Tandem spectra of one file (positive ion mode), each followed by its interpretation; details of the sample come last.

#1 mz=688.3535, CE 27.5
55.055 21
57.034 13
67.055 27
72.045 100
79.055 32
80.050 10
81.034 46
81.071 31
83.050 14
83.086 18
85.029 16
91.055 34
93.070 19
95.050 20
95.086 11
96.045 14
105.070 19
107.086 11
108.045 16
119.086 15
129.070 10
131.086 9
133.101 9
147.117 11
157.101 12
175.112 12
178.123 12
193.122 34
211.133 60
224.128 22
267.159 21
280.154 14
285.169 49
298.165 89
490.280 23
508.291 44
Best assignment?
Mass differences fit C6H12O6 to 508.291. Main product ions: 298.165 C15H24NO5+, 285.169 C15H25O5+, 211.133 C12H19O3+. Best ion formula, uncertain: C33H54NO14+. (p = 0.55).

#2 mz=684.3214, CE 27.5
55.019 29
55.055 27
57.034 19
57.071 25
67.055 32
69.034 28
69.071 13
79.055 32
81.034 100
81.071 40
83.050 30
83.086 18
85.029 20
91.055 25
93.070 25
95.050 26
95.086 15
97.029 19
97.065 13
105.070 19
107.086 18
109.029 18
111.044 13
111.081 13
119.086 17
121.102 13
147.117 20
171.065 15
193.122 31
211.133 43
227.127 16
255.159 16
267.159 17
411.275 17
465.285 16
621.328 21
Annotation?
Fragments: 211.133 C12H19O3+, 81.071 C6H9+, 81.034 C5H5O+. Best ion formula, uncertain: C33H50NO14+. (p = 0.53).

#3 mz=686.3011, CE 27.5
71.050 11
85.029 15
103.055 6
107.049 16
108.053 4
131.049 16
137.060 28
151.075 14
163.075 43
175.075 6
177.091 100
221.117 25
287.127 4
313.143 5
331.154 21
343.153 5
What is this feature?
[M+NH4]+ of C32H44O15; a weak lead is COc1cc(C2Oc3c(OC)cc(CCCOC4OC(CO)C(O)C(O)C4O)cc3C2COC2OC(C)C(O)C(O)C2O)ccc1O or something close to it. (p = 0.53).
Ranked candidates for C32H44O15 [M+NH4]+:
  COc1cc(C2Oc3c(OC)cc(CCCO)cc3C2COC2OC(COC3OC(C)C(O)C(O)C3O)C(O)C(O)C2O)ccc1O 18%
  COc1cc(C2Oc3c(OC)cc(CCCOC4OC(CO)C(O)C(O)C4O)cc3C2COC2OC(C)C(O)C(O)C2O)ccc1O 14%
  COc1cc(C2Oc3c(OC)cc(CCCO)cc3C2COC2OC(CO)C(O)C(O)C2O)ccc1OC1OC(C)C(O)C(O)C1O (in silico) 6%
  not listed 62%

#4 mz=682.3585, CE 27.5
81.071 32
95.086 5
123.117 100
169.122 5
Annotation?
Low-mass fragments fit 123.117 C9H15+, 95.086 C7H11+, 81.071 C6H9+. Tentative formulas, best first: C38H52NO10+ (score 0.48, explains 84%). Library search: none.

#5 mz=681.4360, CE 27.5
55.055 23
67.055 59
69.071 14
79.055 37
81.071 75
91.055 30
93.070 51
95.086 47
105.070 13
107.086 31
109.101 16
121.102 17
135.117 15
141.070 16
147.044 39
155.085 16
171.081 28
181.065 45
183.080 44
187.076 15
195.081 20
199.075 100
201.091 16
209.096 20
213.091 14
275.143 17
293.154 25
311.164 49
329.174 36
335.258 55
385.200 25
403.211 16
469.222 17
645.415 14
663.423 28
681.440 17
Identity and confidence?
Mass differences fit 2 H2O to 645.415. Low-mass fragments fit 107.086 C8H11+, 95.086 C7H11+, 93.070 C7H9+, 81.071 C6H9+, 79.055 C6H7+. No formula scored well. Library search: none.

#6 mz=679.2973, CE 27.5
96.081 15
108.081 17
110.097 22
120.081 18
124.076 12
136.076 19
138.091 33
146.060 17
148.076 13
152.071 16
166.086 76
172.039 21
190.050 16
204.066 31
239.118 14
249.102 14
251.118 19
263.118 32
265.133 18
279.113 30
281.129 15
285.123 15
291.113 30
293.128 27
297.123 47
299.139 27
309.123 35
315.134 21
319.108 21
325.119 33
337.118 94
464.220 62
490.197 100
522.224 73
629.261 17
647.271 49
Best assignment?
Mass differences fit CH4O to 647.271. Peaks explained: 647.271 C34H39N4O9+, 522.224 C28H32N3O7+, 490.197 C27H28N3O6+, 337.118 C19H17N2O4+, 297.123 C17H17N2O3+, 166.086 C9H12NO2+. Tentatively Hv-NCC-1, COC(=O)C1C(=O)c2c([nH]c(Cc3[nH]c(C=O)c(C)c3CCO)c2C)C1c1[nH]c(CC2NC(=O)C(C(O)CO)=C2C)c(C)c1CCC(=O)O (C35H42N4O10, [M+H]+). (p = 0.58).
Ranked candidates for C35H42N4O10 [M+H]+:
  Hv-NCC-1, COC(=O)C1C(=O)c2c([nH]c(Cc3[nH]c(C=O)c(C)c3CCO)c2C)C1c1[nH]c(CC2NC(=O)C(C(O)CO)=C2C)c(C)c1CCC(=O)O 58%
  not listed 42%

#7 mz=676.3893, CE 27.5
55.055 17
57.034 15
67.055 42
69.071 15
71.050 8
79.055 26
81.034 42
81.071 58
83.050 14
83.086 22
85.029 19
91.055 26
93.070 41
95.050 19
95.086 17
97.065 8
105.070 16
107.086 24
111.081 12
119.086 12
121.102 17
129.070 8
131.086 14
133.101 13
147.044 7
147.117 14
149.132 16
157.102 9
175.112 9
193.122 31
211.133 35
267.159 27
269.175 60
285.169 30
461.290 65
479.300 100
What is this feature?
Peaks explained: 479.300 C27H43O7+, 269.175 C15H25O4+. C33H58NO13+; most likely C33H54O13 as [M+NH4]+. No structure assigned. (p = 0.83).

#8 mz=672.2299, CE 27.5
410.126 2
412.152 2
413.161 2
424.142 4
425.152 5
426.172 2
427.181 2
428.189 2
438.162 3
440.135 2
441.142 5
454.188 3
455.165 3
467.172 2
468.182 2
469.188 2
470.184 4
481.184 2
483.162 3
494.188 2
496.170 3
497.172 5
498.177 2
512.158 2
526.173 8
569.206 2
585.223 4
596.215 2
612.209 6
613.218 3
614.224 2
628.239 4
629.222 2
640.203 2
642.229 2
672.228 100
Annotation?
Mass differences fit CO2 to 628.239, C2H4O2 to 612.209, C6H10O4 to 526.173. No formula scored well. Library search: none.

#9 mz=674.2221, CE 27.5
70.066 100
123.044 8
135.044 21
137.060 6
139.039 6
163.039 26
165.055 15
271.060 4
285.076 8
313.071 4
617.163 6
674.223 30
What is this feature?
Low-mass fragments fit 139.039 C7H7O3+, 123.044 C7H7O2+. No formula scored well. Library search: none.

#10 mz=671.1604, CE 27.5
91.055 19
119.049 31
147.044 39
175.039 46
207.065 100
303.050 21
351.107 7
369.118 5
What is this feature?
Fragment formulas: 303.050 C15H11O7+, 207.065 C11H11O4+, 175.039 C10H7O3+, 147.044 C9H7O2+, 119.049 C8H7O+, 91.055 C7H7+. [M+H]+ of C32H30O16; a weak lead is COc1cc(C=CC(=O)OCC2OC(Oc3c(-c4ccc(O)c(O)c4)oc4cc(O)cc(O)c4c3=O)C(O)C(O)C2O)cc(OC)c1O or something close to it. Class: Flavonoids. (p = 0.52).
Ranked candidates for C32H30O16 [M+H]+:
  COc1cc(C=CC(=O)OCC2OC(Oc3c(-c4ccc(O)c(O)c4)oc4cc(O)cc(O)c4c3=O)C(O)C(O)C2O)cc(OC)c1O 34%
  COc1cc(C=CC(=O)OCC2OC(Oc3cc(O)c4c(=O)c(O)c(-c5ccc(O)c(O)c5)oc4c3)C(O)C(O)C2O)cc(OC)c1O (in silico) 8%
  not listed 58%

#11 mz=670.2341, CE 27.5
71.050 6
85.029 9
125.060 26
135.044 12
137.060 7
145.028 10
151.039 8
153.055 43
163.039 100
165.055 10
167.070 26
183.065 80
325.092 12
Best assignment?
Main product ions: 183.065 C9H11O4+, 167.070 C9H11O3+, 163.039 C9H7O3+, 153.055 C8H9O3+, 135.044 C8H7O2+, 125.060 C7H9O2+. C30H40NO16+; most likely C30H36O16 as [M+NH4]+. No structure assigned. (p = 0.89).

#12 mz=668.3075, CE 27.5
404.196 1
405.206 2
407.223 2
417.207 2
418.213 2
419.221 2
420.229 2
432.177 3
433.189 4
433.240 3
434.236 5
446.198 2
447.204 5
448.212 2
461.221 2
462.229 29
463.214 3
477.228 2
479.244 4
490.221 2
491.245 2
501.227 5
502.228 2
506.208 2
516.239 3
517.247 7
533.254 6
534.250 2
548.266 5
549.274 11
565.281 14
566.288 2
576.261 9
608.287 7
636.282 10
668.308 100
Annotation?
Mass differences fit CH4O to 636.282, C2H4O2 to 608.287. No formula scored well. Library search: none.

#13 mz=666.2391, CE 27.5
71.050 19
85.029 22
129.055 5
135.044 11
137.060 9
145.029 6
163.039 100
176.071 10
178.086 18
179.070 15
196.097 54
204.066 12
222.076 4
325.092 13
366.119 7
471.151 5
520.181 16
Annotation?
Mass differences fit C6H10O4 to 520.181. Main product ions: 520.181 C25H30NO11+, 196.097 C10H14NO3+, 178.086 C10H12NO2+, 163.039 C9H7O3+, 85.029 C4H5O2+, 71.050 C4H7O+. Best ion formula, uncertain: C31H40NO15+. (p = 0.83).

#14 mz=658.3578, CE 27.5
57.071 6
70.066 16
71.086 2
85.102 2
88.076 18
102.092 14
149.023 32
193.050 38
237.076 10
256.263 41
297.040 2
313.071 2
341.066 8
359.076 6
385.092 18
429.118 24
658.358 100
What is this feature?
Tentative formulas, best first: C36H52NO10+ (score 0.74, explains 83%). Under C36H52NO10+: fragments: 429.118 C22H21O9+, 256.263 C16H34NO+, 193.050 C10H9O4+, 149.023 C8H5O3+. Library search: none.

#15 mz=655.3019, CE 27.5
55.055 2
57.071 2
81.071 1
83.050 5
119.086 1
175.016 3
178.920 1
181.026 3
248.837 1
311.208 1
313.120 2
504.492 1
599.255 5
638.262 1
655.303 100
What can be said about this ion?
Main product ions: 313.120 C17H17N2O4+, 83.050 C5H7O+, 57.071 C4H9+, 55.055 C4H7+. Best ion formula, uncertain: C38H43N2O8+.

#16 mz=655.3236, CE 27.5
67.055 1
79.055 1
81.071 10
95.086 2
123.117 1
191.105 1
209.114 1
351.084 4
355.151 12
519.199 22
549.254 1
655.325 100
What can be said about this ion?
Fragments: 519.199 C28H32NaO8+, 355.151 C19H24NaO5+, 81.071 C6H9+. C38H48NaO8+; most likely C38H48O8 as [M+Na]+. No structure assigned. (p = 0.87).

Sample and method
Source given for the study: Michelia maudiae
MS platform: Q Exactive
Title: Reference metabolome of Michelia maudiae, several tissues, redundant spectra removed
